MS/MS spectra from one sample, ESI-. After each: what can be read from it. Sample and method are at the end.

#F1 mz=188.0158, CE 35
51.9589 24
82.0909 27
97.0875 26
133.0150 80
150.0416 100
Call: [M+Cl]- of C5H5N5O, probably guanine, Nc1nc(O)c2[nH]cnc2n1. The selected precursor is its M+2 isotope peak. Eluted at 4.0 min.

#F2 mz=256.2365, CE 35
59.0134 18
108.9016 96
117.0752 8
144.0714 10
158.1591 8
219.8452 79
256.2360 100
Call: The ion is C16H31O2-. The selected precursor is its M+1 isotope peak. The spectrum may be mixed. Eluted at 4.0 min.

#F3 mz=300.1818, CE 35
81.9678 6
99.0084 100 C4H3O3-
110.8986 16
118.9302 6
133.0151 18
150.0419 43
177.1562 6
203.1324 7
255.2319 7
273.1121 7
Call: Best ion formula, uncertain: C15H26NO5-. A better scan would help confirm this. The spectrum may be mixed. Eluted at 4.0 min.

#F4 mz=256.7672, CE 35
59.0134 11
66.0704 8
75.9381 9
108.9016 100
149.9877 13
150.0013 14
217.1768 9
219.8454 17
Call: Likely inorganic or metal-containing ion. The spectrum may be mixed. Eluted at 4.0 min.

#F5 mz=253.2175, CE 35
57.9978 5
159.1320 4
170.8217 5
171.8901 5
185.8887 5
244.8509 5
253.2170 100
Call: Best ion formula, uncertain: C16H29O2-. Eluted at 4.0 min.

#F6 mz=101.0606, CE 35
59.0136 100 C2H3O2- (C3H6 lost)
62.9020 10
72.0689 13
79.1098 11
101.0602 28 C5H9O2- (precursor)
Call: Best ion formula, uncertain: C5H9O2-. The spectrum may be mixed. Eluted at 4.0 min.

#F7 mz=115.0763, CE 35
60.0576 51
66.8967 52
71.0132 76 C3H3O2- (C3H8 lost)
110.0722 51
115.0758 100 C6H11O2- (precursor)
Call: Likely formula C6H12O2 ([M-H]-, ion C6H11O2-). A better scan would help confirm this. Eluted at 4.0 min.

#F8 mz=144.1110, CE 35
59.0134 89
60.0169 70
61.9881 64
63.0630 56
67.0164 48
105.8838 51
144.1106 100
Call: The ion is C8H15O2-. The selected precursor is its M+1 isotope peak. Eluted at 4.0 min.

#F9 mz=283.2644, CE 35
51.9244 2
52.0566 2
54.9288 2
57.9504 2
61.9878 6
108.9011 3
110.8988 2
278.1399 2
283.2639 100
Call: Best ion formula, uncertain: C18H35O2-. Eluted at 4.0 min.

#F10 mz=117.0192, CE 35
73.0292 100 C3H5O2- (CO2 lost)
99.0081 6 C4H3O3- (H2O lost)
99.9255 15
117.0189 11 C4H5O4- (precursor)
Call: [M-H]- of C4H6O4, probably Succinic acid, O=C(O)CCC(=O)O. Eluted at 4.0 min.
Chance of each structure for C4H6O4 [M-H]-: Succinic acid, O=C(O)CCC(=O)O (75%); other (25%)

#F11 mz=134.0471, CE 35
92.0250 18 C4H2N3- (CH2N2 lost)
97.0377 11
101.0237 12
107.0358 44 C4H3N4- (HCN lost)
134.0467 100 C5H4N5- (precursor)
Call: [M-H]- of C5H5N5; a weak lead is Adenine, Nc1nc[nH]c2ncnc1-2 or something close to it. Eluted at 4.0 min.
Chance of each structure for C5H5N5 [M-H]-: Adenine, Nc1nc[nH]c2ncnc1-2 (34%); other (66%)

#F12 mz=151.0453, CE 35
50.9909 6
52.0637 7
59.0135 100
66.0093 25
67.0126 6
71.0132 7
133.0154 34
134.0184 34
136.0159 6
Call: Best ion formula, uncertain: C5H4N5O-. The selected precursor is its M+1 isotope peak. Eluted at 4.0 min.

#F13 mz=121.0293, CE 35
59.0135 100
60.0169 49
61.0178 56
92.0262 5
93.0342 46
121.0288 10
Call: Likely formula C7H6O2 ([M-H]-, ion C7H5O2-). Eluted at 4.0 min.

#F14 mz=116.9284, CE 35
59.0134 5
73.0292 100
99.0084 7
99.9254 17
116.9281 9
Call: No formula scored well. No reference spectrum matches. The spectrum may be mixed. Eluted at 4.0 min.

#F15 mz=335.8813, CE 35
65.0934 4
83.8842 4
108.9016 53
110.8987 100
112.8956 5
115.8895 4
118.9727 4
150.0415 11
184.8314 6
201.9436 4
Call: Likely inorganic or metal-containing ion. Eluted at 4.0 min.

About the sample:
Sample origin: Vibrio cholerae
Instrument: Thermo Fusion Orbitrap
Sample: material: bacterial cells; strain: N16961 background; method: hilic neg; factor: mutanat; sample source: Bacterial origin
Dataset: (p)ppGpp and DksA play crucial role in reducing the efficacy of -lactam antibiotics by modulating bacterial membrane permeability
